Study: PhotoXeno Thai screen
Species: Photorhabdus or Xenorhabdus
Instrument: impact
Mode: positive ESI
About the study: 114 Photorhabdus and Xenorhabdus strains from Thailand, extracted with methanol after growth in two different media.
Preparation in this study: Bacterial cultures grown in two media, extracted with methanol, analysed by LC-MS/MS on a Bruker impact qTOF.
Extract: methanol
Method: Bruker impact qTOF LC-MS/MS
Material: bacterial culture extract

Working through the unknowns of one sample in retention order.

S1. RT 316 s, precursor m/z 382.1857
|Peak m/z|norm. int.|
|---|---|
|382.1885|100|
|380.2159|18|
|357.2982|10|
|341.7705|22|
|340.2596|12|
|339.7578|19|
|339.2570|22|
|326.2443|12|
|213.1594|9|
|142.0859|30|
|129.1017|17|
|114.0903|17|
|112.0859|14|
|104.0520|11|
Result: Tentative composition C19H28NO7+. This scan alone may not settle the call.

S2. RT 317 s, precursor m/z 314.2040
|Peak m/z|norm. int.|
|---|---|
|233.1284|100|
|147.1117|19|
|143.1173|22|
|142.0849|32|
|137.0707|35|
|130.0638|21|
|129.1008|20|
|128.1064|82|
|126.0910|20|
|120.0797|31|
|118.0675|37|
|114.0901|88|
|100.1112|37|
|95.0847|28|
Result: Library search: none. Tentative formulas, best first: C15H28N3O4+ (87% of fragment height). Small ions: 100.1112 C6H14N+.

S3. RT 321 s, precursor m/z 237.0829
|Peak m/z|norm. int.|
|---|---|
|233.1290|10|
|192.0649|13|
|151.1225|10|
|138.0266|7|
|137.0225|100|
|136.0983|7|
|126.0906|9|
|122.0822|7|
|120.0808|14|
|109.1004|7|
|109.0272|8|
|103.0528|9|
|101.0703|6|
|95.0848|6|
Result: [M+H]+ of C11H12N2O4; best candidate, uncertain: CC1OC(c2cccc(O)c2O)=NC1C(N)=O. This scan alone may not settle the call. (p = 0.55).
Possible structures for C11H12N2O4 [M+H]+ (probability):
CC1OC(c2cccc(O)c2O)=NC1C(N)=O, p=55%
none of these, p=45%

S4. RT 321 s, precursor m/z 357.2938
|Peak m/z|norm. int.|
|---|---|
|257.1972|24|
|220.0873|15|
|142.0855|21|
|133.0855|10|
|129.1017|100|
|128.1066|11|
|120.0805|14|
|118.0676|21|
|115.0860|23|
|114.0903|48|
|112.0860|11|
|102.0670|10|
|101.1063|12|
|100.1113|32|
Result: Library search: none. Formula: undetermined. Small ions: 115.0860 C5H11N2O+, 101.1063 C5H13N2+, 100.1113 C6H14N+.

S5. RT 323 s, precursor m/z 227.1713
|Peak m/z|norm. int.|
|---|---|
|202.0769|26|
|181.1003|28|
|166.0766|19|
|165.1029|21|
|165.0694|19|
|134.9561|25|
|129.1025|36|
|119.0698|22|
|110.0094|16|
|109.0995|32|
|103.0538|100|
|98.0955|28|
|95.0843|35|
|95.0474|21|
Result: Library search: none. Tentative formulas, best first: C12H23N2O2+ (59% of fragment height).

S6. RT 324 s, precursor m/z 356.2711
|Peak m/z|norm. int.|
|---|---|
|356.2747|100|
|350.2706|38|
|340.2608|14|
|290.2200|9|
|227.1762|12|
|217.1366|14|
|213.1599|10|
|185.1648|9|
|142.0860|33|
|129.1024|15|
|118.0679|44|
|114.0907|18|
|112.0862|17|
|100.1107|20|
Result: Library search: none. Formula: undetermined. Small ions: 100.1107 C6H14N+.

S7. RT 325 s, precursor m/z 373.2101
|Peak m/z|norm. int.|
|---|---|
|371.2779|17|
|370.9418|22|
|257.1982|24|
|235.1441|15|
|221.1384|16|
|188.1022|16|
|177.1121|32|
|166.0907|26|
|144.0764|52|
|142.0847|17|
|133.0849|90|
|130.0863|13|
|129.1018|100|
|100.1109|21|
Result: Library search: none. Formula: undetermined. Small ions: 100.1109 C6H14N+.

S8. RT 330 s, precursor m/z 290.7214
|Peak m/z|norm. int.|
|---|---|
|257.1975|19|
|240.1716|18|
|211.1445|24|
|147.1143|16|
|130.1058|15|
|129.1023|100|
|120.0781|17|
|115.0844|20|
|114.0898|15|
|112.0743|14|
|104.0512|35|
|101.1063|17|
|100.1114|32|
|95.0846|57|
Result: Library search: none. Formula: undetermined.
